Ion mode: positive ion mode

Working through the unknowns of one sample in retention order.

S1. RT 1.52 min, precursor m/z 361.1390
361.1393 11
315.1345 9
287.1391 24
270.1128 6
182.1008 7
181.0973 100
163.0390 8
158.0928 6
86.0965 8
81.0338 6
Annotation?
Fragment formulas: 315.1345 C17H19N2O4+, 287.1391 C16H19N2O3+, 181.0973 C9H13N2O2+, 163.0390 C9H7O3+. C18H21N2O6+; most likely C18H20N2O6 as [M+H]+. No structure assigned. Estimated probability 0.89.

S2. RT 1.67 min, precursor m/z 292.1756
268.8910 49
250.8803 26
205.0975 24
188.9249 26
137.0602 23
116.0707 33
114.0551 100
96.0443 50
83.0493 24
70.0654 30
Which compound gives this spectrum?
Fragment formulas: 137.0602 C8H9O2+, 116.0707 C5H10NO2+, 114.0551 C5H8NO2+, 96.0443 C5H6NO+, 83.0493 C5H7O+, 70.0654 C4H8N+. Tentative composition C13H26NO6+. Estimated probability 0.58.
Possible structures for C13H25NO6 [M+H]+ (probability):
- 2-[2-(2-ethoxyethoxy)ethoxy]ethyl 5-amino-4-oxopentanoate, CCOCCOCCOCCOC(=O)CCC(=O)CN (14%)
- CCCCCOC1OC(CO)C(O)C(O)C1NC(C)=O (4%)
- not listed (82%)

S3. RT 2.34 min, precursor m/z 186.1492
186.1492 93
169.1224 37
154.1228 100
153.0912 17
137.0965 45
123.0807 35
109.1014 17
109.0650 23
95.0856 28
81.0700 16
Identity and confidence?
Fragment formulas: 154.1228 C9H16NO+, 137.0965 C9H13O+. Tentatively methyl 2-[1-(aminomethyl)cyclohexyl]acetate, COC(=O)CC1(CN)CCCCC1 (C10H19NO2, [M+H]+). Estimated probability 0.69.
Possible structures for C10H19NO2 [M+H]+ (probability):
- methyl 2-[1-(aminomethyl)cyclohexyl]acetate, COC(=O)CC1(CN)CCCCC1 (69%)
- not listed (31%)

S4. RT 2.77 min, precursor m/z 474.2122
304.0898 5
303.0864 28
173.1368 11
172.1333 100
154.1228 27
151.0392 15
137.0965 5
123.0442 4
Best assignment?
Formula candidates: C25H32NO8+ 0.85. If C25H32NO8+: peaks explained: 303.0864 C16H15O6+, 172.1333 C9H18NO2+, 154.1228 C9H16NO+, 151.0392 C8H7O3+.

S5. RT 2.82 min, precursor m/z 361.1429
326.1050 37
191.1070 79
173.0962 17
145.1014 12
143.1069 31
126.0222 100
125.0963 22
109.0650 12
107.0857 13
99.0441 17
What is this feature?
Fragments: 326.1050 C15H20NO5S+, 191.1070 C12H15O2+, 173.0962 C12H13O+, 143.1069 C8H15O2+, 126.0222 C2H8NO3S+, 125.0963 C8H13O+. C15H25N2O6S+; most likely C15H24N2O6S as [M+H]+. No structure assigned. Estimated probability 0.83.

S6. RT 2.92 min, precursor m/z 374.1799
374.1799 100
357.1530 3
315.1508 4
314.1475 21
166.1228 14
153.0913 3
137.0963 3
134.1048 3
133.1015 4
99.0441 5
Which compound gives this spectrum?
Mass differences fit NH3 to 357.1530. By mass alone: 166.1228 C10H16NO+, 133.1015 C10H13+, 99.0441 C5H7O2+.

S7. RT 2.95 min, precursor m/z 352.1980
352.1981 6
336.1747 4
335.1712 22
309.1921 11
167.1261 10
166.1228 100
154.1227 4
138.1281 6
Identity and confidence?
Formula candidates: C15H30NO8+ 0.19. Mass differences fit NH3 to 335.1712, HNCO to 309.1921. By mass alone: 166.1228 C10H16NO+, 138.1281 C9H16N+.

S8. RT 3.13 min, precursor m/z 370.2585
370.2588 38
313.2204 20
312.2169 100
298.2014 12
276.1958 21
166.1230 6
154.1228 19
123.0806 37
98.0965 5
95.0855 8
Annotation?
Fragment formulas: 312.2169 C17H30NO4+, 276.1958 C17H26NO2+, 123.0806 C8H11O+. Tentative composition C20H36NO5+. Estimated probability 0.84.

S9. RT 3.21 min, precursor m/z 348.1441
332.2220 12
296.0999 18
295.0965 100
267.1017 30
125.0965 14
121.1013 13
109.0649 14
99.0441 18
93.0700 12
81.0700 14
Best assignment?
C18H22NO6+; most likely C18H18O6 as [M+NH4]+. No structure assigned. This scan alone may not settle the call. Estimated probability 0.90.

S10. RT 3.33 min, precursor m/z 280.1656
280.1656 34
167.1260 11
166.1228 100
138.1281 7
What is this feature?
Fragments: 166.1228 C10H16NO+, 138.1281 C9H16N+. C14H22N3O3+; most likely C14H21N3O3 as [M+H]+. No structure assigned. Estimated probability 0.72.

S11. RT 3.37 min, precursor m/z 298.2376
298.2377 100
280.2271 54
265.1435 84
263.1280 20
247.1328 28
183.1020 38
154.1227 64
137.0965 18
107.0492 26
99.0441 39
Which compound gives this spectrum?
Fragment formulas: 280.2271 C17H30NO2+, 183.1020 C10H15O3+, 154.1227 C9H16NO+, 99.0441 C5H7O2+. The ion is C17H32NO3+. Estimated probability 0.93.

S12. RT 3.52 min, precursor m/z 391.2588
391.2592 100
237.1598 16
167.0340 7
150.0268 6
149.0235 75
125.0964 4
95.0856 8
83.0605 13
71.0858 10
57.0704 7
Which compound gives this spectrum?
Formula candidates: C22H35N2O4+ 0.65. Top candidate: [M+H]+ of C22H34N2O4. If C22H35N2O4+: assigned ions: 237.1598 C13H21N2O2+, 149.0235 C8H5O3+.

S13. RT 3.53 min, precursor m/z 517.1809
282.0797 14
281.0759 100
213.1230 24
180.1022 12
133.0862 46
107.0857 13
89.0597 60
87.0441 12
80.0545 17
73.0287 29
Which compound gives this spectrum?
By mass alone: 133.0862 C6H13O3+, 89.0597 C4H9O2+, 73.0287 C3H5O2+.

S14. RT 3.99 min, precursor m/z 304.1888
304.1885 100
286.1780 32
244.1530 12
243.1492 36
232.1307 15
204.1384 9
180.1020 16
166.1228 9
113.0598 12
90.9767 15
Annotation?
Mass differences fit H2O to 286.1780. By mass alone: 166.1228 C10H16NO+, 113.0598 C6H9O2+.

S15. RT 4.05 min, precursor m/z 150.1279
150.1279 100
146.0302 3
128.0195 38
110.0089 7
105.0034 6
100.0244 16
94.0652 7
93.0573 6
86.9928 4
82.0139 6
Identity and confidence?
Tentative composition C10H16N+. The call may need more than this one scan.
